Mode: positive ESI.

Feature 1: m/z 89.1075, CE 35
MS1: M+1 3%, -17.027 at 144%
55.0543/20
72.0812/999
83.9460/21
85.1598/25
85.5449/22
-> Losses from the precursor: NH3 to 72.0812. C4H13N2+; most likely C4H12N2 as [M+H]+. No structure assigned. Class: Organonitrogen compounds. RT = 610 s.
Candidates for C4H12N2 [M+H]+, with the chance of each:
Putrescine, NCCCCN 36%
1,1-Dimethylethylenediamine, CN(C)CCN 4%
N-Ethylethylenediamine, CCNCCN 4%
other 56%

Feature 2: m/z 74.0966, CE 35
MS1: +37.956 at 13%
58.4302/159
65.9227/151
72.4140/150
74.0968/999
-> Composition C4H12N+; not identified further. A better scan would help confirm this. RT = 610 s

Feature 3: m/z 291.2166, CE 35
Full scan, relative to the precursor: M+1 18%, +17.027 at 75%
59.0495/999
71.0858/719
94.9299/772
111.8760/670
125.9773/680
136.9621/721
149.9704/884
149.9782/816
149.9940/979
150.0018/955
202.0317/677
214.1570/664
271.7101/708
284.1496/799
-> Best ion formula, uncertain: C15H31O5+. A better scan would help confirm this. Much of the strong signal is not assigned to this ion. RT = 610 s

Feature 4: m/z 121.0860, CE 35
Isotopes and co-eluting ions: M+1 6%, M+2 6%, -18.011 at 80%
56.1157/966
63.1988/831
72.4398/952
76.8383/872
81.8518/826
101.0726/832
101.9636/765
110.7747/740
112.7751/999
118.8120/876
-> Best ion formula, uncertain: C5H13O3+. A better scan would help confirm this. Much of the strong signal is not assigned to this ion. RT = 611 s

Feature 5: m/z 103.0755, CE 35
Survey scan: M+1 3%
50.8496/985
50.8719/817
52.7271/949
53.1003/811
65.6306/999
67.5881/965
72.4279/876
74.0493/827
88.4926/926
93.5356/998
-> Composition C5H11O2+; not identified further. A better scan would help confirm this. Much of the strong signal is not assigned to this ion. RT = 611 s

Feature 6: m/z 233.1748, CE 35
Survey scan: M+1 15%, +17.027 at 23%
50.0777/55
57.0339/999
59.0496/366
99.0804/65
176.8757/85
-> Best ion formula, uncertain: C12H25O4+. RT = 613 s.
Candidates, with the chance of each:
CC(O)COC(C)COCC(C)OCC(C)O as [M+H-H2O]+ 4%
Tetrapropylene glycol, CC(O)COC(C)COC(C)COC(C)CO as [M+H-H2O]+ 4%
CC=COCC(C)OCC(C)OCC(C)O as [M+H]+ 3%
other 89%

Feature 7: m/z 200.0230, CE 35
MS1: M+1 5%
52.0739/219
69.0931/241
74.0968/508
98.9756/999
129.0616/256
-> Reads as inorganic or metal-containing ion. A better scan would help confirm this. RT = 614 s

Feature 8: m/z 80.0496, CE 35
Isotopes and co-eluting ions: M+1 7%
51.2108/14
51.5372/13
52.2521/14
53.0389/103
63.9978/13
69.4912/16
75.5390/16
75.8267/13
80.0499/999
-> Losses from the precursor: HCN to 53.0389. Composition C5H6N+; not identified further. RT = 614 s

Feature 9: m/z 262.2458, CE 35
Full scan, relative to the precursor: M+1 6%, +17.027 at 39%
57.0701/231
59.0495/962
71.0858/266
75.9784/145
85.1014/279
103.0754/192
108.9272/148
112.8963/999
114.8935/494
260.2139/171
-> Composition C15H33O3+; not identified further. What was isolated is the M+1 isotope of that ion. RT = 615 s

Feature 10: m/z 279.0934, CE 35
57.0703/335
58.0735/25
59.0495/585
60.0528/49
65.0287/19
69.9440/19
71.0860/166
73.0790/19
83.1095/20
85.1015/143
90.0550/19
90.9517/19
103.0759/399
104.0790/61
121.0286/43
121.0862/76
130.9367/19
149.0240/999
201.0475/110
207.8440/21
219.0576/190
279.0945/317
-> Best ion formula, uncertain: C18H16OP+. The spectrum may be mixed. RT = 615 s

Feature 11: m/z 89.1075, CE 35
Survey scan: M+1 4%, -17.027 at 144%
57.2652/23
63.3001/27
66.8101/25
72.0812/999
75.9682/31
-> Losses from the precursor: NH3 to 72.0812. C4H13N2+; most likely C4H12N2 as [M+H]+. No structure assigned. Class: Organonitrogen compounds. A better scan would help confirm this. RT = 615 s.
Candidates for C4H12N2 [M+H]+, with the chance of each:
Putrescine, NCCCCN 33%
1,1-Dimethylethylenediamine, CN(C)CCN 5%
N-Ethylethylenediamine, CCNCCN 4%
other 58%

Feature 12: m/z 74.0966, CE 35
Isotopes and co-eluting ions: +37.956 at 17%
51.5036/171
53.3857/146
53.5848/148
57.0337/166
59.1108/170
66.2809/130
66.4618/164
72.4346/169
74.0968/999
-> Composition C4H12N+; not identified further. A better scan would help confirm this. RT = 616 s

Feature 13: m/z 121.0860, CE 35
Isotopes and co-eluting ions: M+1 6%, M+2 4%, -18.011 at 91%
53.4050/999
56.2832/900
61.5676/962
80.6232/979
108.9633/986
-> Composition C5H13O3+; not identified further. Another ion of the same compound would help confirm this. Much of the strong signal is not assigned to this ion. RT = 616 s

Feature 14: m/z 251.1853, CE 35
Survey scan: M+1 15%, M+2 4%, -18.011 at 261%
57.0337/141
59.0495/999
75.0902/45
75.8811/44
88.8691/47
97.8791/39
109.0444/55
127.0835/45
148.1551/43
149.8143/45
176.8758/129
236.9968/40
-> [M+H]+ of C12H26O5; best candidate, uncertain: Tetrapropylene glycol, CC(O)COC(C)COC(C)COC(C)CO. A better scan would help confirm this. RT = 617 s.
Candidates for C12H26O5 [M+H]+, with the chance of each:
Tetrapropylene glycol, CC(O)COC(C)COC(C)COC(C)CO 59%
CC(O)COC(C)COCC(C)OCC(C)O 5%
other 36%

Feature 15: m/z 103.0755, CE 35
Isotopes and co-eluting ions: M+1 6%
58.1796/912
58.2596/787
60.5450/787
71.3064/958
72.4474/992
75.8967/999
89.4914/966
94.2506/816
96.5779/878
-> Composition C5H11O2+; not identified further. A better scan would help confirm this. Much of the strong signal is not assigned to this ion. RT = 617 s

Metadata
Organism or sample type: Vibrio cholerae
Mass spectrometer: Thermo Fusion Orbitrap
Method: hilic pos
Material: bacterial cells
Strain: N16961 background
Sample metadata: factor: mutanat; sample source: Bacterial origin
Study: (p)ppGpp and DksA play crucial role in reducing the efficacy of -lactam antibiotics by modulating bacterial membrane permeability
